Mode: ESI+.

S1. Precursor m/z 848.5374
Short (≤ 5 %): 147.982, 164.992, 184.071, 263.239, 465.243, 576.406, 723.444, 724.495, 783.567
Medium (5–25 %): 575.501 [C37H67O4+], 576.498, 598.484, 599.488, 723.480, 780.413, 782.560
Tall (> 25 %): 146.980 [C2H5NaO4P+], 597.482, 721.477, 722.476, 780.549, 781.549
Call: Best ion formula, uncertain: C45H80NNaO10P+. Another ion of the same compound would help confirm this. It comes off at 11.1 min.

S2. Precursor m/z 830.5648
Short (≤ 5 %): 164.990 [C2H7NaO5P+], 489.234 [C25H39NaO6P+], 624.499, 645.399
Medium (5–25 %): 184.073, 339.286, 623.497, 625.518, 626.524, 646.488, 649.511, 769.478, 770.487, 772.492, 773.492, 828.556
Tall (> 25 %): 146.980, 645.484, 647.498, 648.503, 771.493, 830.566 [precursor]
Call: Ion formula C46H82NNaO8P+; adduct and structure open. It comes off at 10.4 min.

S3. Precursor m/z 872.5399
Medium (5–25 %): 184.056 [C6H11NNaO4+], 184.076, 298.154, 599.490, 600.454, 600.504 [C33H72NNaO4P+], 622.423, 623.490, 624.487, 745.373, 746.332, 746.419, 746.484, 747.496, 806.571, 869.711
Tall (> 25 %): 146.980 [C2H5NaO4P+], 621.485 [C41H65O4+], 622.485, 745.475, 804.558, 805.555 [C46H80NO8P+•]
Call: Best ion formula, uncertain: C47H80NNaO10P+. Another ion of the same compound would help confirm this. It comes off at 10.9 min.

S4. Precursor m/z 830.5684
Short (≤ 5 %): 147.982, 624.509
Medium (5–25 %): 164.994, 184.076, 339.288 [C21H39O3+], 489.234 [C25H39NaO6P+], 623.503, 625.522, 626.528, 649.498, 769.472, 770.490, 772.492, 773.495, 828.550
Tall (> 25 %): 146.979, 645.484, 646.487, 647.497, 648.506, 771.491 [C43H73NaO8P+], 830.566 [precursor]
Call: Ion formula C46H82NNaO8P+; adduct and structure open. It comes off at 11.0 min.

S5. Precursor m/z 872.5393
Medium (5–25 %): 164.990, 184.069, 298.121 [C21H16NO+], 298.163 [C15H24NO5+], 313.270, 314.260, 597.471, 599.448, 599.494, 600.500, 747.484, 804.373, 805.333, 805.470, 806.558
Tall (> 25 %): 146.983 [C4H4O4P+], 621.486 [C41H65O4+], 622.492, 745.475, 746.471, 804.548, 805.549
Call: Best ion formula, uncertain: C47H80NNaO10P+. Another ion of the same compound would help confirm this. It comes off at 11.3 min.

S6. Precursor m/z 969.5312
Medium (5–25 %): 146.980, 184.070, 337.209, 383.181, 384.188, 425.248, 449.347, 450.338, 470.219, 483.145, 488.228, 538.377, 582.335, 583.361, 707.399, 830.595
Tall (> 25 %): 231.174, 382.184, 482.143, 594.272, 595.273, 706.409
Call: No confident match or formula. It comes off at 10.2 min.

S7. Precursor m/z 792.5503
Short (≤ 5 %): 599.498, 609.487, 622.482, 647.501, 722.474, 733.481, 746.481, 780.453, 783.575, 789.613, 790.541
Medium (5–25 %): 146.981, 185.076, 597.480 [C32H70O7P+], 621.491, 721.476 [C41H70O8P+], 745.473, 780.549, 781.547, 782.572, 792.553 [precursor]
Tall (> 25 %): 184.071 [C9H12O4+•]
Call: Best ion formula, uncertain: C45H79NO8P+. It comes off at 10.3 min.

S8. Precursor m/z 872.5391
Medium (5–25 %): 146.946 [C3O5P+], 184.057 [C6H11NNaO4+], 184.073, 313.271 [C19H37O3+], 489.236, 599.506, 600.504 [C33H72NNaO4P+], 623.500, 745.375, 747.495, 780.557, 804.412, 806.573, 807.581
Tall (> 25 %): 146.979 [C3HNO6+•], 298.159 [C22H20N+], 621.485, 622.486, 745.477, 746.487, 804.547, 805.566
Call: Best ion formula, uncertain: C47H80NNaO10P+. Another ion of the same compound would help confirm this. It comes off at 11.9 min.

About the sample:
Source given for the study: animalia
Acquired on: maXis
Preparation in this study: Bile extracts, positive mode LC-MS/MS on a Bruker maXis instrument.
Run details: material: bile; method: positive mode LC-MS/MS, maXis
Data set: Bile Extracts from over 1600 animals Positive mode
Keywords: Bile Acids, Animals, Bile Salts
MassIVE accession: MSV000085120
